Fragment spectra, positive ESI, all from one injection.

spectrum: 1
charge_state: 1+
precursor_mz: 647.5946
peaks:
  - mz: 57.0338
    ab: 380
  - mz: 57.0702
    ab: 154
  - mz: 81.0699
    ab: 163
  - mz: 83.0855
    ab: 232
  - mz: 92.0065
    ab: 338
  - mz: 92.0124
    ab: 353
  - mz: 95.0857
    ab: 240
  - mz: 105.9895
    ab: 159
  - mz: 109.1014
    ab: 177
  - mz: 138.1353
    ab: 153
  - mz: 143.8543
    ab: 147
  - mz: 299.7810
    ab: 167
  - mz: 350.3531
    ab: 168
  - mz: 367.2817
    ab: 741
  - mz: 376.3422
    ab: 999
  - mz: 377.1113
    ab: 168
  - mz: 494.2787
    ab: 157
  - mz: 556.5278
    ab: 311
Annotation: Small ions: 109.1014 C8H13+, 95.0857 C7H11+, 83.0855 C6H11+, 81.0699 C6H9+, 57.0702 C4H9+, 57.0338 C3H5O+. Elutes at 21.5 min. CE 30.

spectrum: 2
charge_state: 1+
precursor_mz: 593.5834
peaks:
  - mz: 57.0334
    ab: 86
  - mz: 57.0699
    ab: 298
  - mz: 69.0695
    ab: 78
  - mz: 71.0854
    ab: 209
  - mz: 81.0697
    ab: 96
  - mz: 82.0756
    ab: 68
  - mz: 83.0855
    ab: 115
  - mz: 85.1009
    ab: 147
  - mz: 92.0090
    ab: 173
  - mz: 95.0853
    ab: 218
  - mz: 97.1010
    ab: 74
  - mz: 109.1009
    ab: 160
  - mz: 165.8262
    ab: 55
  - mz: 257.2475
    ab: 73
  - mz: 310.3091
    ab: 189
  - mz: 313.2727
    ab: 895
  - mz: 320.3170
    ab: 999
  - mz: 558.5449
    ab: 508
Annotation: Losses from the precursor: H2O + NH3 to 558.5449. Small ions: 109.1009 C8H13+, 97.1010 C7H13+, 95.0853 C7H11+, 85.1009 C6H13+, 83.0855 C6H11+, 81.0697 C6H9+, 71.0854 C5H11+, 69.0695 C5H9+, 57.0699 C4H9+, 57.0334 C3H5O+. Elutes at 21.4 min. CE 30.

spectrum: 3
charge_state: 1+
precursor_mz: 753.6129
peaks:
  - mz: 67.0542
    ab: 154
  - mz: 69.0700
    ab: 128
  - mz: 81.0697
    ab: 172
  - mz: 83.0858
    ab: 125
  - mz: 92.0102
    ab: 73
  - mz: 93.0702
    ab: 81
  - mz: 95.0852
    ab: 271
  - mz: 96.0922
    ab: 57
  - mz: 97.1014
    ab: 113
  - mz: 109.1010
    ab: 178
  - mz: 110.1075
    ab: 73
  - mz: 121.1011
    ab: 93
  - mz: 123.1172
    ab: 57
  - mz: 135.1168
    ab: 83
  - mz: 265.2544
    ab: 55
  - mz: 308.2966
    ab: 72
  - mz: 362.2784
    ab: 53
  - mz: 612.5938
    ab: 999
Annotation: Ranked ion formulas (unconfirmed): C47H81N2O5+ (75% of fragment height). Losses from the precursor: C2H8NO4P to 612.5938. Small ions: 135.1168 C10H15+, 121.1011 C9H13+, 109.1010 C8H13+, 97.1014 C7H13+, 95.0852 C7H11+, 93.0702 C7H9+, 83.0858 C6H11+, 81.0697 C6H9+, 69.0700 C5H9+, 67.0542 C5H7+. Elutes at 20.9 min. CE 30.

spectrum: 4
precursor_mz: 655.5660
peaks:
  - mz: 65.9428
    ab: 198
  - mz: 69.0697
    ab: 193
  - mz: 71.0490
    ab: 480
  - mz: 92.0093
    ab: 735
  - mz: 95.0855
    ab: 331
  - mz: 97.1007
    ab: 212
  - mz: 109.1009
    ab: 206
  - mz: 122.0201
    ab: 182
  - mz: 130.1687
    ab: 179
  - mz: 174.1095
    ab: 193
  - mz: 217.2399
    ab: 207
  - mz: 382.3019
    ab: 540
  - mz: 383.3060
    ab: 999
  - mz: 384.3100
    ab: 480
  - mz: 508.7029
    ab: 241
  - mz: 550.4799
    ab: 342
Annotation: Small ions: 109.1009 C8H13+, 97.1007 C7H13+, 95.0855 C7H11+, 71.0490 C4H7O+, 69.0697 C5H9+. Elutes at 21.3 min. CE 30.

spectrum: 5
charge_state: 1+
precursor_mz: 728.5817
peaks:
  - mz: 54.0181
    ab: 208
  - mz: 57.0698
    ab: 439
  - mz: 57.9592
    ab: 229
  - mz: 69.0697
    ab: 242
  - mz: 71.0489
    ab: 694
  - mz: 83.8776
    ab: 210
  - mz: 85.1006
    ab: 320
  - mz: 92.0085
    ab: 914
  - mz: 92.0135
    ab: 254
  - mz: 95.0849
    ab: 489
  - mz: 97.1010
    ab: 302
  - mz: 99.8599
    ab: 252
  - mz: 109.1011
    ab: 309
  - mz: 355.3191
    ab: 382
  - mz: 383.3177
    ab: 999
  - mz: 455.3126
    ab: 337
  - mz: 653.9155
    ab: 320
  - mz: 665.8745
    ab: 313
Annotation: Small ions: 109.1011 C8H13+, 97.1010 C7H13+, 95.0849 C7H11+, 85.1006 C6H13+, 71.0489 C4H7O+, 69.0697 C5H9+, 57.0698 C4H9+. Elutes at 21.6 min. CE 30.

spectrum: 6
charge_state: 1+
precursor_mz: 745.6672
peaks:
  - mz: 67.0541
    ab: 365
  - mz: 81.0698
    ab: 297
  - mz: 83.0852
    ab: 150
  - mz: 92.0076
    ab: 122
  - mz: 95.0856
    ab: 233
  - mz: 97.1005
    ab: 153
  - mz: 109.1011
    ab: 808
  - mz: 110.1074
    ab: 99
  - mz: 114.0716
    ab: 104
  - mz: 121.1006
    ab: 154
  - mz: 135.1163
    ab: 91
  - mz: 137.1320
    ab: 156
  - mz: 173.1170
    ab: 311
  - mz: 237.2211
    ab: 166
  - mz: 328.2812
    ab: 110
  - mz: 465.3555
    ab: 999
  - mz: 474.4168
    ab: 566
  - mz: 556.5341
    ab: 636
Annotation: Small ions: 173.1170 C9H17O3+, 137.1320 C10H17+, 135.1163 C10H15+, 121.1006 C9H13+, 109.1011 C8H13+, 97.1005 C7H13+, 95.0856 C7H11+, 83.0852 C6H11+, 81.0698 C6H9+, 67.0541 C5H7+. Elutes at 21.2 min. CE 30.

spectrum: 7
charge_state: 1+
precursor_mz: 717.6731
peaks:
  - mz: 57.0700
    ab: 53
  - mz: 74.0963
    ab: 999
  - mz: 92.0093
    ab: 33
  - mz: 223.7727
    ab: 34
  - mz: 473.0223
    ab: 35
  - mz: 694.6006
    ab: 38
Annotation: Small ions: 74.0963 C4H12N+, 57.0700 C4H9+. Elutes at 21.8 min. CE 30.

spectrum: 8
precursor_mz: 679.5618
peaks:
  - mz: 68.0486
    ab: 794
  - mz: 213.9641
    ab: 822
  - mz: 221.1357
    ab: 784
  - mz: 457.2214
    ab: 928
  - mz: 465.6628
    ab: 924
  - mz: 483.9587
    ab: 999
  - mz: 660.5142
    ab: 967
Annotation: Ion formula probably C40H75N2O6+. This ion alone may not settle the call. Some main peaks are unassigned, so the spectrum may be mixed. Elutes at 21.3 min. CE 30.

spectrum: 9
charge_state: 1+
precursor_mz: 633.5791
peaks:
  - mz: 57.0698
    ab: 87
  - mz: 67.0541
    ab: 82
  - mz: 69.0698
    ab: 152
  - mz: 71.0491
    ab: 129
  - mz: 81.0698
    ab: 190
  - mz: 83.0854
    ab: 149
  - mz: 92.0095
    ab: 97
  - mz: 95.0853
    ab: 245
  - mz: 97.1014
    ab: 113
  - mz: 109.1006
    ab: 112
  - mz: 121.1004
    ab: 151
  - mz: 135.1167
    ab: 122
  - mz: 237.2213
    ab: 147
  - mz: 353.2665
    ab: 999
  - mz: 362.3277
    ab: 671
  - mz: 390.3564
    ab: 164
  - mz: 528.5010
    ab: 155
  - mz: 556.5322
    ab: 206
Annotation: Small ions: 135.1167 C10H15+, 121.1004 C9H13+, 109.1006 C8H13+, 97.1014 C7H13+, 95.0853 C7H11+, 83.0854 C6H11+, 81.0698 C6H9+, 71.0491 C4H7O+, 69.0698 C5H9+, 67.0541 C5H7+, 57.0698 C4H9+. Elutes at 21.1 min. CE 30.

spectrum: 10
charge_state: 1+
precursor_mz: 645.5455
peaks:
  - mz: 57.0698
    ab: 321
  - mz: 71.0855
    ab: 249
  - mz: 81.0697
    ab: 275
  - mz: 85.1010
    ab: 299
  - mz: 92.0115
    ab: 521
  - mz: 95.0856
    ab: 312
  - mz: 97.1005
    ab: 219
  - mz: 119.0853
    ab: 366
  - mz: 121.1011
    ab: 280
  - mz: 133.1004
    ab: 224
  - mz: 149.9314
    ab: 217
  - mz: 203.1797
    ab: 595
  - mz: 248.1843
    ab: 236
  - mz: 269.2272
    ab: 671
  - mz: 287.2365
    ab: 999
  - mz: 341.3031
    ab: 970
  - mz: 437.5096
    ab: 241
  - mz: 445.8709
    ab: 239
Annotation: Ion C41H73O5+, likely [M+H]+ of C41H72O5; structure open. Likely class: Glycerolipids. Estimated probability 0.77. Elutes at 21.6 min. CE 30.
Peak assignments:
m/z 57.0698 C4H9+
m/z 71.0855 C5H11+
m/z 81.0697 C6H9+
m/z 85.1010 C6H13+
m/z 95.0856 C7H11+
m/z 97.1005 C7H13+
m/z 119.0853 C9H11+
m/z 121.1011 C9H13+
m/z 133.1004 C10H13+
m/z 203.1797 C15H23+
m/z 287.2365 C20H31O+
m/z 341.3031 C21H41O3+

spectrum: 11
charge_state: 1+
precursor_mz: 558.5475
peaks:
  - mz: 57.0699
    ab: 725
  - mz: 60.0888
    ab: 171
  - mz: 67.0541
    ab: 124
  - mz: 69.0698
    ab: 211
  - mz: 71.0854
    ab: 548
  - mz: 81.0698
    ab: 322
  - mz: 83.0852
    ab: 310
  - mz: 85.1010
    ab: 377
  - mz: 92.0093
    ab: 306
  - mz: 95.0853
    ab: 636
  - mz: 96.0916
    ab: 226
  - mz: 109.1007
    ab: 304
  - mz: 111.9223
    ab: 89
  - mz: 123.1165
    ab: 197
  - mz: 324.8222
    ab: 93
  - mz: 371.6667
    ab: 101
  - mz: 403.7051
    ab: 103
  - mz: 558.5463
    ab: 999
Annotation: Small ions: 123.1165 C9H15+, 109.1007 C8H13+, 95.0853 C7H11+, 85.1010 C6H13+, 83.0852 C6H11+, 81.0698 C6H9+, 71.0854 C5H11+, 69.0698 C5H9+, 67.0541 C5H7+, 57.0699 C4H9+. Elutes at 21.4 min. CE 30.

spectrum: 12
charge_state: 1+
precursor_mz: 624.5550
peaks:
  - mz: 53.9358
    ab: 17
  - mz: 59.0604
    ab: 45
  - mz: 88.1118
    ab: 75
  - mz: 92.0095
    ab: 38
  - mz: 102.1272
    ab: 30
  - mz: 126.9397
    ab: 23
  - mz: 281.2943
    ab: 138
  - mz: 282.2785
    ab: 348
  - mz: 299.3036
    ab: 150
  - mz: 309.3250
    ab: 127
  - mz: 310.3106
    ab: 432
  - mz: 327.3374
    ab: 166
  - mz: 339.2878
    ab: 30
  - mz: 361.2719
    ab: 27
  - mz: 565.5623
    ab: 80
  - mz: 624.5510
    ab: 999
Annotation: Small ions: 102.1272 C6H16N+, 88.1118 C5H14N+, 59.0604 C2H7N2+. Elutes at 21.5 min. CE 30.

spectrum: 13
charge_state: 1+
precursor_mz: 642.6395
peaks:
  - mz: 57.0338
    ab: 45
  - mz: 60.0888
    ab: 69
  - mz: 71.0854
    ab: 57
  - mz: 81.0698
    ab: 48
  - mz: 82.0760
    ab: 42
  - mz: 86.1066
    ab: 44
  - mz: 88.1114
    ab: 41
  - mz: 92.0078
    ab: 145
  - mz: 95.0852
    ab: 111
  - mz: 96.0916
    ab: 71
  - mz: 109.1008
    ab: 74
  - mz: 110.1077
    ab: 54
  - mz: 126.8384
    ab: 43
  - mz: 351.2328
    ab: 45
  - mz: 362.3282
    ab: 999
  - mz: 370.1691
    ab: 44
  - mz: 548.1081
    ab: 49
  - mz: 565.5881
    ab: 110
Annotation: Small ions: 109.1008 C8H13+, 95.0852 C7H11+, 71.0854 C5H11+. Elutes at 21.7 min. CE 30.

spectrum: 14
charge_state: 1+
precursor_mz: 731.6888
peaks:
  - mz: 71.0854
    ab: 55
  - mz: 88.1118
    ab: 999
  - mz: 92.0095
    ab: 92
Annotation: Small ions: 88.1118 C5H14N+, 71.0854 C5H11+. Elutes at 21.8 min. CE 30.

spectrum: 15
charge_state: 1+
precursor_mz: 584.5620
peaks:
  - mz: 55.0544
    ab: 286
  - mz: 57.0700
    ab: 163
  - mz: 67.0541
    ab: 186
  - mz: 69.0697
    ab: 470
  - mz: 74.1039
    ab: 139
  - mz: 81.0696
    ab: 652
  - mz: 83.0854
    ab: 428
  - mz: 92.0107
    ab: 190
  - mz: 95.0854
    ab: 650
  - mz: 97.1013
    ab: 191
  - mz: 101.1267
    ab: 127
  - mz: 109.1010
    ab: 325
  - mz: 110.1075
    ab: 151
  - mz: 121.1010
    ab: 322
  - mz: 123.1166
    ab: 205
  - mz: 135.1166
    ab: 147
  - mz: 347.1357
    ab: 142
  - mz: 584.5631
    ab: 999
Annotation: Ranked ion formulas (unconfirmed): C36H74NO4+ (78% of fragment height). If C36H74NO4+: main product ions: 135.1166 C10H15+, 123.1166 C9H15+, 121.1010 C9H13+, 109.1010 C8H13+, 97.1013 C7H13+, 95.0854 C7H11+, 83.0854 C6H11+, 81.0696 C6H9+, 69.0697 C5H9+, 67.0541 C5H7+, 57.0700 C4H9+, 55.0544 C4H7+. Elutes at 21.4 min. CE 30.

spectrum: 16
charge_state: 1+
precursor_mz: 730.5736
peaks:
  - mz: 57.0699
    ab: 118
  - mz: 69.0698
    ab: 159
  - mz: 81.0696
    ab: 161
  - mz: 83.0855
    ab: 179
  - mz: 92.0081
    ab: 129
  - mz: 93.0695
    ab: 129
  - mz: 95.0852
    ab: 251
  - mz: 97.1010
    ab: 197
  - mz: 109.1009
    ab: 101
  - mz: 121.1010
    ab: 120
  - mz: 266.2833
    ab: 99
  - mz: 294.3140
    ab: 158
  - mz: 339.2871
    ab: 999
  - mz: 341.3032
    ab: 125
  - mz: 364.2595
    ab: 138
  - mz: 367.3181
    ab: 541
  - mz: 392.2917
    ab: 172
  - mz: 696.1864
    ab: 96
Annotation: The ion is C41H81NO7P+. Likely class: Glycerophospholipids. Estimated probability 1.00. Elutes at 21.4 min. CE 30.
Peak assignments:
m/z 57.0699 C4H9+
m/z 69.0698 C5H9+
m/z 81.0696 C6H9+
m/z 83.0855 C6H11+
m/z 93.0695 C7H9+
m/z 95.0852 C7H11+
m/z 97.1010 C7H13+
m/z 109.1009 C8H13+
m/z 121.1010 C9H13+
m/z 266.2833 C18H36N+
m/z 294.3140 C20H40N+
m/z 341.3032 C21H41O3+
m/z 364.2595 C18H39NO4P+
m/z 392.2917 C20H43NO4P+

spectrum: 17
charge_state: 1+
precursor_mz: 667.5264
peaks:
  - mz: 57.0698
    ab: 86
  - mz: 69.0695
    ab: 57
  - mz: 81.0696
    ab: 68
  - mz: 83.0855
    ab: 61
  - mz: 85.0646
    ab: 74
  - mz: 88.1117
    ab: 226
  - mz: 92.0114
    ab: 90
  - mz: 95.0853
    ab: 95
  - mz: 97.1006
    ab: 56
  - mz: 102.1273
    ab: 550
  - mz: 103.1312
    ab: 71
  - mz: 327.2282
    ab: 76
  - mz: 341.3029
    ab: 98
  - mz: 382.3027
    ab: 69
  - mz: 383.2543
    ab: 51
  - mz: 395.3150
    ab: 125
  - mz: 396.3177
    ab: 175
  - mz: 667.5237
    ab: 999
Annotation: The ion is C41H72NaO5+. This ion alone may not settle the call. Elutes at 21.6 min. CE 30.

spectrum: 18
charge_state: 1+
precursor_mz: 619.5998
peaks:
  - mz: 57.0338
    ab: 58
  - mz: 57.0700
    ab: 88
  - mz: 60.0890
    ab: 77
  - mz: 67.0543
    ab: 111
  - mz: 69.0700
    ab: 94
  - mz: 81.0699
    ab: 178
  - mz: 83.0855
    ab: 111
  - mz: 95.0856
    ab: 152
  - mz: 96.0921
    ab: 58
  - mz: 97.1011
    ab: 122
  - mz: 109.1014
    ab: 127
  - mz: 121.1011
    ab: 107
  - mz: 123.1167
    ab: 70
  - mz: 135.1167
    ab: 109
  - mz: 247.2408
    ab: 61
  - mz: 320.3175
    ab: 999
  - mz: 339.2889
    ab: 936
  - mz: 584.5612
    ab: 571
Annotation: Losses from the precursor: H2O + NH3 to 584.5612. Small ions: 135.1167 C10H15+, 123.1167 C9H15+, 121.1011 C9H13+, 109.1014 C8H13+, 97.1011 C7H13+, 95.0856 C7H11+, 83.0855 C6H11+, 81.0699 C6H9+, 69.0700 C5H9+, 67.0543 C5H7+, 57.0700 C4H9+, 57.0338 C3H5O+. Elutes at 21.4 min. CE 30.

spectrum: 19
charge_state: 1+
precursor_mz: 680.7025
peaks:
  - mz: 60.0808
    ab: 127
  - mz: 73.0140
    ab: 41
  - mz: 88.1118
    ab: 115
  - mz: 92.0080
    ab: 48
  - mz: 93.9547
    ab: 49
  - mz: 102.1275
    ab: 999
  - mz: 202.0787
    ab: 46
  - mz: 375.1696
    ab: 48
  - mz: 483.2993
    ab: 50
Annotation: Ranked ion formulas (unconfirmed): C43H90N3O2+ (57% of fragment height). Small ions: 102.1275 C6H16N+, 88.1118 C5H14N+, 60.0808 C3H10N+. Elutes at 21.6 min. CE 30.

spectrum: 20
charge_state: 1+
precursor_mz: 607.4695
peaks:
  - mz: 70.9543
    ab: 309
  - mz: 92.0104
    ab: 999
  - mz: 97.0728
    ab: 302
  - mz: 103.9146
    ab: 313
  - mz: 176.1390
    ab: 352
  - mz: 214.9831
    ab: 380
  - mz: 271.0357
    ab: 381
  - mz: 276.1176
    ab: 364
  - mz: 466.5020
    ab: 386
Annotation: The ion is C35H68KO5+. This ion alone may not settle the call. Elutes at 21.6 min. CE 30.

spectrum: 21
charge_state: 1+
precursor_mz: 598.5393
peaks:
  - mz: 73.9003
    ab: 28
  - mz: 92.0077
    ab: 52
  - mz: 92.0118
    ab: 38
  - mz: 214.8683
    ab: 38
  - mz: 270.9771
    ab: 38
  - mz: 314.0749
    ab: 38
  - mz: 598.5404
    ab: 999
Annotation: The ion is C36H72NO5+. This scan alone may not settle the call. Elutes at 21.4 min. CE 30.

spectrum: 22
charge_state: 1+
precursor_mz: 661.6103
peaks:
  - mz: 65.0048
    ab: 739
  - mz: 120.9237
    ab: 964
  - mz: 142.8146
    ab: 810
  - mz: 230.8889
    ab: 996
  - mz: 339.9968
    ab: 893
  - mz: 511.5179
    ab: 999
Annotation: Reads as inorganic or metal-containing ion. Estimated probability 0.65. Elutes at 21.2 min. CE 30.

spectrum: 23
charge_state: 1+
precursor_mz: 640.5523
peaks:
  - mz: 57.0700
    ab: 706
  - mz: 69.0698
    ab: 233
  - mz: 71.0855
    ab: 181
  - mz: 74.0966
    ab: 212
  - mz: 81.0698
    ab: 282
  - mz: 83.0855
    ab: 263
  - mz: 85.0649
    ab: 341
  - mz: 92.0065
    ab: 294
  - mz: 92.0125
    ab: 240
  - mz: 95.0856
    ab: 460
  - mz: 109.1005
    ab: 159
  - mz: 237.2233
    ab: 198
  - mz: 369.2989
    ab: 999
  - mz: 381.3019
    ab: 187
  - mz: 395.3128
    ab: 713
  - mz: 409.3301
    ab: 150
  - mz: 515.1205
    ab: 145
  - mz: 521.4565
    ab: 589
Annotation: Small ions: 109.1005 C8H13+, 95.0856 C7H11+, 85.0649 C5H9O+, 83.0855 C6H11+, 81.0698 C6H9+, 74.0966 C4H12N+, 71.0855 C5H11+, 69.0698 C5H9+, 57.0700 C4H9+. Elutes at 21.5 min. CE 30.

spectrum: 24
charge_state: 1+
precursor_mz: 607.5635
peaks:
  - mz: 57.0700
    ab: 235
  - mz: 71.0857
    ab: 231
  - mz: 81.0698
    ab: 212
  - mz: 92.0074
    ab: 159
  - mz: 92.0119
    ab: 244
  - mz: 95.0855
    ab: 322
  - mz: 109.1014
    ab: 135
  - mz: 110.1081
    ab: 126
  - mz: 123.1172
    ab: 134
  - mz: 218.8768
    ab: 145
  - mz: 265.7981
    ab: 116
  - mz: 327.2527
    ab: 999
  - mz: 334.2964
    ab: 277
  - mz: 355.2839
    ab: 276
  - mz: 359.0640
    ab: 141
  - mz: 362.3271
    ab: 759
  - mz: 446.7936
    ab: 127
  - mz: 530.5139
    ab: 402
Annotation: Small ions: 109.1014 C8H13+, 95.0855 C7H11+, 81.0698 C6H9+, 71.0857 C5H11+, 57.0700 C4H9+. Elutes at 21.2 min. CE 30.

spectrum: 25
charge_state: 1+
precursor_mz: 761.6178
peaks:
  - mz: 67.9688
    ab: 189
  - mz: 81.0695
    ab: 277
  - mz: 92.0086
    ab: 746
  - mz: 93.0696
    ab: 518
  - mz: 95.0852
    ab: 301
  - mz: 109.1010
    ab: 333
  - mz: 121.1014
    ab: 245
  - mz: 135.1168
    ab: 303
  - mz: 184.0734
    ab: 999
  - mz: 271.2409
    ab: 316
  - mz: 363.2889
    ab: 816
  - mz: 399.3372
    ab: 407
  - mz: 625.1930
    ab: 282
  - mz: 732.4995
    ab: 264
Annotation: Small ions: 135.1168 C10H15+, 121.1014 C9H13+, 109.1010 C8H13+, 95.0852 C7H11+, 93.0696 C7H9+, 81.0695 C6H9+. Elutes at 21.1 min. CE 30.

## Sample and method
Source: Mus musculus
MS platform: Thermo Q Exactive Orbitrap
Sample: cobalamin: 500 nM; treatment: iso-FA 16:0[D7] tracer; genotype: Bckdha knockout; time: 96 h; material: differentiated adipocytes (cultured cells); dose: 100 uM; strain: 3T3-L1
Project: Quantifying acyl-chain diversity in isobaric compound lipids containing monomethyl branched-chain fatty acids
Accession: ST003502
